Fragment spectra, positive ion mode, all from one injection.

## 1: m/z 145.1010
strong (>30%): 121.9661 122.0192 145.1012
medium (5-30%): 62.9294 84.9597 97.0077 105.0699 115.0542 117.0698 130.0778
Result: The ion is C11H13+. This scan alone may not settle the call. Much of the strong signal is not assigned to this ion. tR 4.6 min.

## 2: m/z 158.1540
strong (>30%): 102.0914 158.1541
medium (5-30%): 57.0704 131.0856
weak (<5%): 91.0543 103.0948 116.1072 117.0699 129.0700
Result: Likely formula C9H19NO ([M+H]+, ion C9H20NO+). This scan alone may not settle the call. Confidence 0.76. tR 4.6 min.
Peak assignments: m/z 57.0704 C4H9+; m/z 102.0914 C5H12NO+ (C4H8 lost); m/z 158.1541 C9H20NO+ precursor

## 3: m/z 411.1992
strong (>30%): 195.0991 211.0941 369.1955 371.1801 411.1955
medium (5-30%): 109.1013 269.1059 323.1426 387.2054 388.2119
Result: Tentative composition C19H32NaO8+. This scan alone may not settle the call. Confidence 0.65. tR 4.7 min.
Peak assignments: m/z 109.1013 C8H13+; m/z 195.0991 C9H16NaO3+; m/z 211.0941 C9H16NaO4+; m/z 411.1955 C19H32NaO8+ precursor
Ranked candidates for C19H32O8 [M+Na]+: 5a,6a-Epoxy-7E-megastigmene-3a,9e-diol 3-glucoside, CC(O)C=CC12OC1(C)CC(OC1OC(CO)C(O)C(O)C1O)CC2(C)C 0.11; something else 0.89

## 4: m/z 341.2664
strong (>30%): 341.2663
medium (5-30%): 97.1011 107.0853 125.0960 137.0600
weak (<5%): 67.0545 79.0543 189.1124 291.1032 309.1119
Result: Small ions: 137.0600 C8H9O2+, 125.0960 C8H13O+, 107.0853 C8H11+, 97.1011 C7H13+, 79.0543 C6H7+, 67.0545 C5H7+. No confident formula. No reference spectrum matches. tR 4.7 min.

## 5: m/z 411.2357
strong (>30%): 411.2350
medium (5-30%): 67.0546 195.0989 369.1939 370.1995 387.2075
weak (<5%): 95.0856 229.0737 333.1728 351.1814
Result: Small ions: 95.0856 C7H11+, 67.0546 C5H7+. No confident formula. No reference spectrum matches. tR 4.7 min.

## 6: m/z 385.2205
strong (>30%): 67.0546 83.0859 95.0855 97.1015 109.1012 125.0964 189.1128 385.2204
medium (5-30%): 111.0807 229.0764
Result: Small ions: 125.0964 C8H13O+, 111.0807 C7H11O+, 109.1012 C8H13+, 97.1015 C7H13+, 95.0855 C7H11+, 83.0859 C6H11+, 67.0546 C5H7+. No confident formula. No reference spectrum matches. tR 4.7 min.

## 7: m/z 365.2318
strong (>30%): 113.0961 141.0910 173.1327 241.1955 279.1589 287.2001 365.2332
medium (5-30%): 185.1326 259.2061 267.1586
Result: Likely formula C21H32O5 ([M+H]+, ion C21H33O5+). Confidence 0.81. tR 4.7 min.
Peak assignments: m/z 113.0961 C7H13O+; m/z 141.0910 C8H13O2+; m/z 173.1327 C13H17+; m/z 185.1326 C14H17+; m/z 241.1955 C18H25+; m/z 259.2061 C18H27O+; m/z 267.1586 C15H23O4+ (C6H10O lost); m/z 279.1589 C16H23O4+ (C5H10O lost); m/z 287.2001 C19H27O2+ (C2H6O3 lost); m/z 365.2332 C21H33O5+ precursor

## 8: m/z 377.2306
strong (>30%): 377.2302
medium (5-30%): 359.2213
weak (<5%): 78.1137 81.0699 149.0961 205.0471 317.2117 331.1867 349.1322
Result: Tentative composition C20H34NaO5+. This scan alone may not settle the call. tR 4.8 min.

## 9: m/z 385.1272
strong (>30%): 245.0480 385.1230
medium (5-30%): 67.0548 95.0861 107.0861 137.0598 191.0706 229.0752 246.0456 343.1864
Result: Small ions: 137.0598 C8H9O2+. No confident formula. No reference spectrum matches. tR 4.8 min.

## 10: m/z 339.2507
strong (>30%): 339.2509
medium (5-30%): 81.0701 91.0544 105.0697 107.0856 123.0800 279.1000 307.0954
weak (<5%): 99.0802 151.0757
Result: Small ions: 123.0800 C8H11O+, 107.0856 C8H11+, 105.0697 C8H9+, 99.0802 C6H11O+, 91.0544 C7H7+, 81.0701 C6H9+. Often a marker: 91.0544 (benzyl or tropylium); isomers are possible. No confident formula. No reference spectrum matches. tR 4.8 min.

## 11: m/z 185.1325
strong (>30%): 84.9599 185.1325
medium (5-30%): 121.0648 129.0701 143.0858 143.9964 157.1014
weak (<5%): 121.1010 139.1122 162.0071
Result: Tentative composition C14H17+. Confidence 0.85. tR 4.8 min.
Peak assignments: m/z 121.1010 C9H13+ (C5H4 lost); m/z 129.0701 C10H9+ (C4H8 lost); m/z 143.0858 C11H11+ (C3H6 lost); m/z 157.1014 C12H13+ (C2H4 lost); m/z 185.1325 C14H17+ precursor

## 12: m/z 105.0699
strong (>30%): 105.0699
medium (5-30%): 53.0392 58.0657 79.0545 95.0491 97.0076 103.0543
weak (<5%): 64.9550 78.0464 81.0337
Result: The ion is C8H9+. This scan alone may not settle the call. tR 4.8 min.

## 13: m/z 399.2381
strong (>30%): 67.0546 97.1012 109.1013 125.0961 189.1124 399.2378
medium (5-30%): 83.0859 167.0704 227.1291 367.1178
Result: Tentative composition C21H35O7+. This scan alone may not settle the call. Confidence 0.66. tR 4.9 min.
Peak assignments: m/z 67.0546 C5H7+; m/z 83.0859 C6H11+; m/z 97.1012 C7H13+; m/z 109.1013 C8H13+; m/z 125.0961 C8H13O+; m/z 167.0704 C9H11O3+; m/z 189.1124 C9H17O4+; m/z 399.2378 C21H35O7+ precursor

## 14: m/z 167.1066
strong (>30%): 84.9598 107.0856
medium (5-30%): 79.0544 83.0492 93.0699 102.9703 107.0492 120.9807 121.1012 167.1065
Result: The ion is C10H15O2+. Much of the strong signal is not assigned to this ion. tR 4.9 min.

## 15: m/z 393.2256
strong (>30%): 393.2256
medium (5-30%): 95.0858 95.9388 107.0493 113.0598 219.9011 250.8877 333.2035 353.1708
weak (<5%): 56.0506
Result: Small ions: 113.0598 C6H9O2+, 107.0493 C7H7O+, 95.0858 C7H11+. No confident formula. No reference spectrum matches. tR 4.9 min.

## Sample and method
Source given for the study: C57BL/6N
MS platform: Q Exactive
Latitude and longitude as deposited: 42.06 N, 87.67 W
Extract: methanol-water (1:1)
Method: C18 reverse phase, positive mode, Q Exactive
Material: rodent bedding
Time: surgery
Title: ONR Primary - Stool
